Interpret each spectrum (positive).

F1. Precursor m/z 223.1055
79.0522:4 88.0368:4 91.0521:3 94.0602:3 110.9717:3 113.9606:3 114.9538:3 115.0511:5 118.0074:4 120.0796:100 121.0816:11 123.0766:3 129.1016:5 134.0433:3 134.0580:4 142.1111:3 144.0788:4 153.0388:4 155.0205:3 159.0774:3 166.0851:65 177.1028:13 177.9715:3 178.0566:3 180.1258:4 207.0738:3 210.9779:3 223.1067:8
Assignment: Likely Glycyl-phenylalanine, NCC(=O)NC(Cc1ccccc1)C(=O)O or a close isomer (C11H14N2O3, [M+H]+). Likely class: Carboxylic acids and derivatives. RT 0.7 min.
Structure candidates for C11H14N2O3 [M+H]+, most likely first: Glycyl-phenylalanine, NCC(=O)NC(Cc1ccccc1)C(=O)O, p=0.89; not listed, p=0.11
Peak assignments: 115.0511: C4H7N2O2+; 120.0796: C8H10N+; 166.0851: C9H12NO2+ loss of C2H3NO; 177.1028: C10H13N2O+ loss of CH2O2; 223.1067: precursor

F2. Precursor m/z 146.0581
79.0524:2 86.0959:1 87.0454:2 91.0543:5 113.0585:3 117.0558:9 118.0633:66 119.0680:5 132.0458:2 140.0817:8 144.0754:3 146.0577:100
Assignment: Ion formula probably C7H9NNaO+. A better scan would help confirm this. RT 0.8 min.
Structure candidates for C7H9NO [M+Na]+, most likely first: 4-(Methylamino)phenol, CNc1ccc(O)cc1, p=0.10; not listed, p=0.90
Peak assignments: 91.0543: C7H7+ loss of H2NNaO; 118.0633: C6H9NNa+ loss of CO; 146.0577: precursor

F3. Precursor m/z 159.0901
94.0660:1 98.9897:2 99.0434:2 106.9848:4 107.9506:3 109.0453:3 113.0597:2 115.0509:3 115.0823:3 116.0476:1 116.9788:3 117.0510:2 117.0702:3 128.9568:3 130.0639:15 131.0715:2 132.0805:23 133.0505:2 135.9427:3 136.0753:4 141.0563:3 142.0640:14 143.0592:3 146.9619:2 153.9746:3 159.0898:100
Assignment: Precursor loses NH3 to 142.0640. Low-mass fragments fit 132.0805 C9H10N+, 117.0702 C9H9+, 94.0660 C6H8N+. RT 0.8 min.

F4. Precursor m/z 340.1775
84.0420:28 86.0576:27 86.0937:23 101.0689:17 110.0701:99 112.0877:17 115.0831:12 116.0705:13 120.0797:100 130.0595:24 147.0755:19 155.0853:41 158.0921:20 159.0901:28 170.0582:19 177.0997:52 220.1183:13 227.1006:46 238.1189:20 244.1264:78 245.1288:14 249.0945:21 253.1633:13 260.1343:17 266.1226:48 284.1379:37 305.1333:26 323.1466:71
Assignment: [M+H]+ of C18H21N5O2; best candidate, uncertain: Alogliptin, Cn1c(=O)cc(N2CCCC(N)C2)n(Cc2ccccc2C#N)c1=O. A better scan would help confirm this. RT 0.9 min.
Structure candidates for C18H21N5O2 [M+H]+, most likely first: Alogliptin, Cn1c(=O)cc(N2CCCC(N)C2)n(Cc2ccccc2C#N)c1=O, p=0.55; not listed, p=0.45
Peak assignments: 110.0701: C5H8N3+; 116.0705: C5H10NO2+; 120.0797: C8H10N+; 130.0595: C4H8N3O2+; 155.0853: C12H11+; 158.0921: C6H12N3O2+; 159.0901: C10H11N2+; 170.0582: C9H6N4+•; 177.0997: C8H11N5+•; 220.1183: C10H14N5O+; 238.1189: C14H14N4+•; 284.1379: C16H18N3O2+ loss of C2H4N2

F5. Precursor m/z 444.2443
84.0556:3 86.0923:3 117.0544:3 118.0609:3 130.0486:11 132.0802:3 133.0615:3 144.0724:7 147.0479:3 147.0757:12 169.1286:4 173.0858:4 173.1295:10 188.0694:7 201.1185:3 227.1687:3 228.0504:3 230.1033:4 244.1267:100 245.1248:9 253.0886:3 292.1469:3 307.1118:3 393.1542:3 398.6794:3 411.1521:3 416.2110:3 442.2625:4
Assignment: Likely formula C19H33N5O7 ([M+H]+, ion C19H34N5O7+). A better scan would help confirm this. RT 0.9 min.
Peak assignments: 130.0486: C5H8NO3+; 147.0757: C5H11N2O3+; 188.0694: C11H10NO2+; 244.1267: C10H18N3O4+; 245.1248: C9H17N4O4+

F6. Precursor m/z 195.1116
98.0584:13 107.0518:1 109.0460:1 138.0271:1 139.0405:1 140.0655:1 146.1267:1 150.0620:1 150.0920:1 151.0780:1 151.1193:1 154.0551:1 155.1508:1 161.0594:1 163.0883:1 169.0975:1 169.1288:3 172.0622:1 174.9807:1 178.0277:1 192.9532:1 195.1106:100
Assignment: The ion is C10H15N2O2+. A better scan would help confirm this. RT 0.9 min.

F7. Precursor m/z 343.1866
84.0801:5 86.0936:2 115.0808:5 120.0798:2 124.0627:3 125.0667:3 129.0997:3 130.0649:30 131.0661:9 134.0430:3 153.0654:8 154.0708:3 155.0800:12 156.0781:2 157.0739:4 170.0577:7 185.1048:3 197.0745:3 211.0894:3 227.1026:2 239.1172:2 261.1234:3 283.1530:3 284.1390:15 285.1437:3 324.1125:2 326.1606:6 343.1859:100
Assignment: [M+H]+ of C17H22N6O2; a weak lead is NC(N)=NCCCC1NC(=O)C(Cc2c[nH]c3ccccc23)NC1=O or something close to it. Likely class: Indoles and derivatives. A better scan would help confirm this. RT 0.9 min.
Structure candidates for C17H22N6O2 [M+H]+, most likely first: NC(N)=NCCCC1NC(=O)C(Cc2c[nH]c3ccccc23)NC1=O, p=0.54; not listed, p=0.46
Peak assignments: 84.0801: C5H10N+; 120.0798: C8H10N+; 130.0649: C9H8N+; 153.0654: C7H9N2O2+; 170.0577: C9H6N4+•; 227.1026: C11H11N6+; 239.1172: C15H15N2O+; 283.1530: C16H19N4O+ loss of CH4N2O; 284.1390: C16H18N3O2+ loss of CH5N3; 326.1606: C17H20N5O2+ loss of NH3; 343.1859: precursor

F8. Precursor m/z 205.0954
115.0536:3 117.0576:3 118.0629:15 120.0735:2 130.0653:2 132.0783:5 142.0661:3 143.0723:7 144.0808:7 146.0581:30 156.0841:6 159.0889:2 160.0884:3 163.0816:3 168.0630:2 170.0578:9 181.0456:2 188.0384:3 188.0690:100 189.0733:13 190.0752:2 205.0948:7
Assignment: The ion is C11H13N2O2+. A better scan would help confirm this. RT 0.9 min.
Structure candidates for C11H12N2O2 [M+H]+, most likely first: Tryptophan, NC(Cc1c[nH]c2ccccc12)C(=O)O, p=0.23; not listed, p=0.77
Peak assignments: 144.0808: C10H10N+ loss of CH3NO2; 188.0690: C11H10NO2+ loss of NH3; 205.0948: precursor

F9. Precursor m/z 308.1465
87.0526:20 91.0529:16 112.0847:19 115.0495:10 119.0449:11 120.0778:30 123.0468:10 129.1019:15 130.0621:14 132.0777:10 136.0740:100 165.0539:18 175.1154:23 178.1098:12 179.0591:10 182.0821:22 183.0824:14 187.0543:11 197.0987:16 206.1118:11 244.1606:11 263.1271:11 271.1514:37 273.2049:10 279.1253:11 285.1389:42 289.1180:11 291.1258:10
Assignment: The ion is C16H22NO5+. A better scan would help confirm this. Some main peaks are unassigned, so the spectrum may be mixed. RT 0.9 min.

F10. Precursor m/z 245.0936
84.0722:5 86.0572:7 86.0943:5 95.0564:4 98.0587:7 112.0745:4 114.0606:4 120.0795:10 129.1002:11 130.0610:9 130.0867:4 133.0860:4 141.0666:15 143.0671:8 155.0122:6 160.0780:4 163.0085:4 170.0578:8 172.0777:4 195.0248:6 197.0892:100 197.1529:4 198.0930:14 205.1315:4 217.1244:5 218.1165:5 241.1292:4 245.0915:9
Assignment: Ion formula probably C10H17N2O3S+. A better scan would help confirm this. Some main peaks are unassigned, so the spectrum may be mixed. RT 0.9 min.

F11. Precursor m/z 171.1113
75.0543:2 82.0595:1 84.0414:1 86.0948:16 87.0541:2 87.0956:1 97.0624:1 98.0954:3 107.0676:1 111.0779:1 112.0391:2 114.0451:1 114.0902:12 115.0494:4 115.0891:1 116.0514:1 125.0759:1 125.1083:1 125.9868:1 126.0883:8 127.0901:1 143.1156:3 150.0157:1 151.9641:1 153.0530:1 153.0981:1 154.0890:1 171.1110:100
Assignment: The ion is C8H15N2O2+. A better scan would help confirm this. RT 1.0 min.

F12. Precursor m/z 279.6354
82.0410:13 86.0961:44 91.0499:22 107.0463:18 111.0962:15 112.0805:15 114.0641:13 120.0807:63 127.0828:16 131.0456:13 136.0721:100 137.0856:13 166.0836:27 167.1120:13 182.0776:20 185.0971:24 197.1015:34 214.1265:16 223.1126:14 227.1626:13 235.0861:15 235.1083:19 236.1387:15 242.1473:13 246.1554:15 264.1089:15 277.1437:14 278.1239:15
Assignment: Unassigned. RT 1.0 min.

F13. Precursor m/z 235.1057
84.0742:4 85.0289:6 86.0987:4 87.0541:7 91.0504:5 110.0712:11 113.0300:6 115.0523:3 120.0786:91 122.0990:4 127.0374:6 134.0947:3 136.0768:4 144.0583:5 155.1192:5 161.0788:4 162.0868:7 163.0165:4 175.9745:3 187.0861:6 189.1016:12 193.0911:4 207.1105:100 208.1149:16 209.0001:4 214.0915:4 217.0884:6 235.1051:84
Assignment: Ion formula probably C10H16N2NaO3+. RT 1.0 min.
Peak assignments: 85.0289: C4H5O2+; 87.0541: C3H7N2O+; 120.0786: C6H11NNa+; 207.1105: C9H16N2NaO2+ loss of CO; 235.1051: precursor

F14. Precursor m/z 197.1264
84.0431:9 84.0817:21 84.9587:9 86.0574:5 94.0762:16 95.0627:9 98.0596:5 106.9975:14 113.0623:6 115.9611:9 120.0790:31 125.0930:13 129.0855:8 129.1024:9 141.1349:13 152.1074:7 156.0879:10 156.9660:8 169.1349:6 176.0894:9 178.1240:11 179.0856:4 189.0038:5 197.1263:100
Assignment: Low-mass fragments fit 84.0817 C5H10N+. Often a marker: 84.0817 (lysine or pipecolate immonium); isomers are possible. RT 1.0 min.

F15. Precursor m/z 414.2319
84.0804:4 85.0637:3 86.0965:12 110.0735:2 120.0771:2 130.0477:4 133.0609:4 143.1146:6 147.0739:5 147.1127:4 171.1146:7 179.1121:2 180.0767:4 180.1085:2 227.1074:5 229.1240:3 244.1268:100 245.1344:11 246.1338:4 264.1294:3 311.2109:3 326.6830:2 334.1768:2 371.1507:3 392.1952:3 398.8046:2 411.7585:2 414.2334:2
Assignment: Likely formula C18H31N5O6 ([M+H]+, ion C18H32N5O6+). A better scan would help confirm this. RT 1.0 min.
Structure candidates for C18H31N5O6 [M+H]+, most likely first: CCC(C)C(NC(=O)CN)C(=O)N1CCCC1C(=O)NC(CCC(N)=O)C(=O)O (in silico), p=0.10; CC(C)CC(NC(=O)CN)C(=O)N1CCCC1C(=O)NC(CCC(N)=O)C(=O)O (in silico), p=0.05; not listed, p=0.85
Peak assignments: 86.0965: C5H12N+; 133.0609: C4H9N2O3+; 147.1127: C6H15N2O2+; 227.1074: C15H15O2+; 244.1268: C10H18N3O4+; 414.2334: precursor

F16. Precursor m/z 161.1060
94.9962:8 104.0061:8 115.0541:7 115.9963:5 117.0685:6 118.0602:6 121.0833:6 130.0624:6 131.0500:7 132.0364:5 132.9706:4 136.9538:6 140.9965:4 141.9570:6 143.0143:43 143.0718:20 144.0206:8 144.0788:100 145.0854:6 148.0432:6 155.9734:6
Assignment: The ion is C10H13N2+. A better scan would help confirm this. RT 1.0 min.

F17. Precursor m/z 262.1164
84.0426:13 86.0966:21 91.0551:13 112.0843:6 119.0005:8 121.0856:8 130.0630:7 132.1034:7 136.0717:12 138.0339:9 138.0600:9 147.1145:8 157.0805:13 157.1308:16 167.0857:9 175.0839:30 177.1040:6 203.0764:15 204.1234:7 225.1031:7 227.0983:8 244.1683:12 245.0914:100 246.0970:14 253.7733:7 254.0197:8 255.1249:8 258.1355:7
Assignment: Ion formula probably C11H17N3NaO3+. RT 1.1 min.

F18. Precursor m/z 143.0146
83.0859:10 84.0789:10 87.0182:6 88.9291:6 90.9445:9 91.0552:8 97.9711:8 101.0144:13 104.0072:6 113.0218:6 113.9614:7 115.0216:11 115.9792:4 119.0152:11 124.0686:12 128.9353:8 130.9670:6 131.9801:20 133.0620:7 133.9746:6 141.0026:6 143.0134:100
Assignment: No confident match or formula. RT 1.1 min.

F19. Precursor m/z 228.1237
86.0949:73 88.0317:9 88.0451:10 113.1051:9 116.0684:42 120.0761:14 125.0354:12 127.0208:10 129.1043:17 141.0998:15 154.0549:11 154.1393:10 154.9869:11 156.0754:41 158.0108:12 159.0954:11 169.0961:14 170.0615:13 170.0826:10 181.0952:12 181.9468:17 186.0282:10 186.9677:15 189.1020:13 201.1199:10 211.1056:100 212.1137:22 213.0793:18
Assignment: Ion formula probably C11H18NO4+. A better scan would help confirm this. Some main peaks are unassigned, so the spectrum may be mixed. RT 1.1 min.

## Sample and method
Organism listed for the study: Homo sapiens
MS platform: maXis
Sample: extract: SPE, 100% methanol elution; setting: anaerobic; strain: Propionibacterium acnes HL056PA1; method: C18 reverse phase, positive ESI, maXis Impact HD; material: culture supernatant; medium: reinforced clostridial medium
Title: HMP cultures full set
Repository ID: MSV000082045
